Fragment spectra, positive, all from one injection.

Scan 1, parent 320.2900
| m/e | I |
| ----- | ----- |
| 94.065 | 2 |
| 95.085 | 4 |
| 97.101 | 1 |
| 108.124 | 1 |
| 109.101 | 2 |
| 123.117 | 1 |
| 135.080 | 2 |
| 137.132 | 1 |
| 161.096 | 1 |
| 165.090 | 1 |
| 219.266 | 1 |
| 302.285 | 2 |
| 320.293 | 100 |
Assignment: Low-mass fragments fit 109.101 C8H13+, 97.101 C7H13+, 95.085 C7H11+, 94.065 C6H8N+. Tentative formulas, best first: C16H38N3O3+, score 0.08. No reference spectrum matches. Observed at 1927 s.

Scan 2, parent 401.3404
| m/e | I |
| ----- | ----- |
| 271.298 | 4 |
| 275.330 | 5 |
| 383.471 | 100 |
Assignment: Ion formula C27H45O2+; adduct and structure open. A better scan would help confirm this. Much of the strong signal is not assigned to this ion. Observed at 1940 s.

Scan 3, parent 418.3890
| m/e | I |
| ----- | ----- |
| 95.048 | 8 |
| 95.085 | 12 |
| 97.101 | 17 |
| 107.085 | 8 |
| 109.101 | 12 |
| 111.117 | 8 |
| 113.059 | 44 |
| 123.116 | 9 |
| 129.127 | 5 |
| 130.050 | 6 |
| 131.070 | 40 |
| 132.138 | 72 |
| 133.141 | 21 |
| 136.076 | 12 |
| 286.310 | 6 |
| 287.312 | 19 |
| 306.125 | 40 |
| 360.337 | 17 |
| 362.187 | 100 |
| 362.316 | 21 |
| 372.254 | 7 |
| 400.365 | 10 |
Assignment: Low-mass fragments fit 132.138 C7H18NO+, 130.050 C5H8NO3+, 123.116 C9H15+, 111.117 C8H15+, 109.101 C8H13+, 107.085 C8H11+, 97.101 C7H13+, 95.085 C7H11+. Formula: undetermined. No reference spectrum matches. Observed at 1905 s.

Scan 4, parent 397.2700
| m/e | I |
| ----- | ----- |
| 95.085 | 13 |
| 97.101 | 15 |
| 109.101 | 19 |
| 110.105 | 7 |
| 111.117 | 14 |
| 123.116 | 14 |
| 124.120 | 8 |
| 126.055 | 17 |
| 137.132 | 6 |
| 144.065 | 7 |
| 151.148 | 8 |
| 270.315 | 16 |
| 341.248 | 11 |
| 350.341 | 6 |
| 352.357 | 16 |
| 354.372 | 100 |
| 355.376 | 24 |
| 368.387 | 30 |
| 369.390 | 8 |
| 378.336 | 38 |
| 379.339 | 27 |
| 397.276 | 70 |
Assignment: Low-mass fragments fit 151.148 C11H19+, 144.065 C6H10NO3+, 137.132 C10H17+, 123.116 C9H15+, 111.117 C8H15+, 109.101 C8H13+, 97.101 C7H13+, 95.085 C7H11+. Formula: undetermined. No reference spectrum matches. Observed at 1941 s.

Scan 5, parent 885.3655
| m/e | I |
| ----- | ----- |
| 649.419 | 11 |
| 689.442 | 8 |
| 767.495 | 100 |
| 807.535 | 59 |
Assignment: Tentative composition C53H59O8P2+. A better scan would help confirm this. Much of the strong signal is not assigned to this ion. Observed at 1922 s.

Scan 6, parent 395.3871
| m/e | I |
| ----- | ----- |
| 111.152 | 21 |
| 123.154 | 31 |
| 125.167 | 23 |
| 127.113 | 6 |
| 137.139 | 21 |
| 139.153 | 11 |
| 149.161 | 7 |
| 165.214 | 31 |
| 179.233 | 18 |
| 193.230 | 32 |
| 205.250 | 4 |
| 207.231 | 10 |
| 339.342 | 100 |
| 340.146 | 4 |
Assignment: Ion formula C26H51O2+; adduct and structure open. A better scan would help confirm this. Much of the strong signal is not assigned to this ion. Observed at 1907 s.

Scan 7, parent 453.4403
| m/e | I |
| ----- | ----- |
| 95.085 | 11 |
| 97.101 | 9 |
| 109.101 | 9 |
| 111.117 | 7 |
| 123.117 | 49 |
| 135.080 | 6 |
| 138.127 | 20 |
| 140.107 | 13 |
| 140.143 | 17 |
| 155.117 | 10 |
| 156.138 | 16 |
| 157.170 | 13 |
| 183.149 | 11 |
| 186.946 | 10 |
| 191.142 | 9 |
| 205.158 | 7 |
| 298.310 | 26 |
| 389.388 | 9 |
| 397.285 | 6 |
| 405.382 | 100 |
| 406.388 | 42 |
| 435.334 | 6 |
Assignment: Low-mass fragments fit 157.170 C9H21N2+, 140.143 C9H18N+, 138.127 C9H16N+, 123.117 C9H15+, 111.117 C8H15+, 109.101 C8H13+, 97.101 C7H13+, 95.085 C7H11+. Formula: undetermined. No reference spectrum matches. Observed at 1937 s.

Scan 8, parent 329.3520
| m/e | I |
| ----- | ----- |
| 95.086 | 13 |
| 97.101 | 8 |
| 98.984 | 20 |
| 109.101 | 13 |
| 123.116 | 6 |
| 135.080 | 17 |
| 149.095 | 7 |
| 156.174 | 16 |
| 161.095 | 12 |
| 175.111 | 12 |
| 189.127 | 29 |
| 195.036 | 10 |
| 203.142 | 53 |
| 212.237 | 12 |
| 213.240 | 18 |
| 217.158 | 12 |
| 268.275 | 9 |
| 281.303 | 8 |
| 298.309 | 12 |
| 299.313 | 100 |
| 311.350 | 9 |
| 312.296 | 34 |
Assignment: Low-mass fragments fit 156.174 C10H22N+, 123.116 C9H15+, 109.101 C8H13+, 97.101 C7H13+, 95.086 C7H11+. Formula: undetermined. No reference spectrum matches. Observed at 1913 s.

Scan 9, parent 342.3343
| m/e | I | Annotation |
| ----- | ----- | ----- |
| 97.101 | 3 | C7H13+ |
| 111.117 | 2 | C8H15+ |
| 112.100 | 2 |  |
| 118.086 | 7 | C5H12NO2+ |
| 153.139 | 2 |  |
| 154.122 | 1 | C9H16NO+ |
| 154.142 | 2 |  |
| 155.117 | 7 |  |
| 156.121 | 4 |  |
| 170.141 | 5 |  |
| 171.144 | 3 |  |
| 228.231 | 2 | C14H30NO+ |
| 229.235 | 6 |  |
| 254.284 | 2 | C17H36N+ (C4H8O2 lost) |
| 272.295 | 9 | C17H38NO+ (C4H6O lost) |
| 282.315 | 11 | C19H40N+ (C2H4O2 lost) |
| 296.330 | 6 | C20H42N+ (CH2O2 lost) |
| 298.309 | 4 | C19H40NO+ (C2H4O lost) |
| 312.326 | 12 | C20H42NO+ (CH2O lost) |
| 314.340 | 2 | C20H44NO+ (CO lost) |
| 324.325 | 29 | C21H42NO+ (H2O lost) |
| 342.337 | 100 | precursor |
Assignment: Tentative composition C21H44NO2+. Observed at 1915 s.

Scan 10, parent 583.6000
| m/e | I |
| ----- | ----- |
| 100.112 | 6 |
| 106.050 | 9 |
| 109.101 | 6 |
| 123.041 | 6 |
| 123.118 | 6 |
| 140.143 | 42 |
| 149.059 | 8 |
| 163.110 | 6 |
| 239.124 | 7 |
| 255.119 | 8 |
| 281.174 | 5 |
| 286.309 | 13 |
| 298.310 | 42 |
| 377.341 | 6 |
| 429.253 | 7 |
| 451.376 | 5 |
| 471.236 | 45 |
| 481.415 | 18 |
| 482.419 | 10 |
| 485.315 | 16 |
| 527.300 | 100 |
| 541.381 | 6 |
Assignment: Low-mass fragments fit 140.143 C9H18N+, 123.118 C9H15+, 109.101 C8H13+, 106.050 C3H8NO3+, 100.112 C6H14N+. Formula: undetermined. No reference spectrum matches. Observed at 1932 s.

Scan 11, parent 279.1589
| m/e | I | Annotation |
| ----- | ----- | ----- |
| 149.023 | 100 | C8H5O3+ |
Assignment: Tentatively Dibutyl phthalate, CCCCOC(=O)c1ccccc1C(=O)OCCCC or a related isomer (C16H22O4, [M+H]+). Likely class: Benzene and substituted derivatives. Observed at 1912 s.
Candidates for C16H22O4 [M+H]+, with the chance of each: Dibutyl phthalate, CCCCOC(=O)c1ccccc1C(=O)OCCCC: 0.52; Diisobutyl phthalate, CC(C)COC(=O)c1ccccc1C(=O)OCC(C)C: 0.07; MEHP, CCCCC(CC)COC(=O)c1ccccc1C(=O)O: 0.05; none of these: 0.36

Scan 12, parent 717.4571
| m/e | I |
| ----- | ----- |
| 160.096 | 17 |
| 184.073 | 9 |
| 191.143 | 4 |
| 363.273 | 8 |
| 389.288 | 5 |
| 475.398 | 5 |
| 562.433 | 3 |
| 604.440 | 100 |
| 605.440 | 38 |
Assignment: Tentative composition C42H61N4O6+. A better scan would help confirm this. Observed at 1919 s.

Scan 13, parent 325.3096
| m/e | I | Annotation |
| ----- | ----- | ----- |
| 95.086 | 87 | C7H11+ |
| 97.101 | 100 | C7H13+ |
| 106.911 | 21 |  |
| 107.085 | 27 | C8H11+ |
| 109.101 | 89 | C8H13+ |
| 111.117 | 56 | C8H15+ |
| 121.101 | 27 | C9H13+ |
| 123.117 | 54 | C9H15+ |
| 125.132 | 30 | C9H17+ |
| 135.117 | 42 | C10H15+ |
| 137.132 | 26 | C10H17+ |
| 149.132 | 25 | C11H17+ |
| 153.127 | 24 | C10H17O+ |
| 163.111 | 19 |  |
| 163.148 | 33 | C12H19+ |
| 167.142 | 34 | C11H19O+ |
| 177.163 | 30 | C13H21+ |
| 181.162 | 20 |  |
| 191.180 | 23 |  |
| 279.224 | 18 |  |
| 289.289 | 40 | C21H37+ (2 H2O lost) |
| 307.298 | 80 | C21H39O+ (H2O lost) |
Assignment: Ion C21H41O2+, likely [M+H]+ of C21H40O2; structure open. Observed at 1921 s.

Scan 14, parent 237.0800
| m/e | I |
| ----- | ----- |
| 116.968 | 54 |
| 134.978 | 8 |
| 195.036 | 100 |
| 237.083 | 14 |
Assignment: Likely calcium adduct ion: CaC8H21O3S+. Observed at 1931 s.

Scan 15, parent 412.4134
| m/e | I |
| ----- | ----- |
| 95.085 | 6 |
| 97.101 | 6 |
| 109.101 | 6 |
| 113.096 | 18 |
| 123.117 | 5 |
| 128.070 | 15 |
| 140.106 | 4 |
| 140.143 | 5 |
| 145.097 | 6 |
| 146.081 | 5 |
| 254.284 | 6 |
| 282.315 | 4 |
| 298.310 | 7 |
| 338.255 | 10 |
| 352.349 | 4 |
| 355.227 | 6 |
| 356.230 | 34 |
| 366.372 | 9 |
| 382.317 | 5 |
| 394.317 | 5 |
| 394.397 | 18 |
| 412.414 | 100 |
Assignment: Tentative composition C26H54NO2+. Observed at 1936 s.

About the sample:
Species: Homo sapiens
Mass spectrometer: LTQ Orbitrap Velos
Method: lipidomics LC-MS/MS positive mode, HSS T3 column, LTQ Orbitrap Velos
Time: 12 h
Material: primary human airway epithelial cells
Treatment: mock infection
Dataset: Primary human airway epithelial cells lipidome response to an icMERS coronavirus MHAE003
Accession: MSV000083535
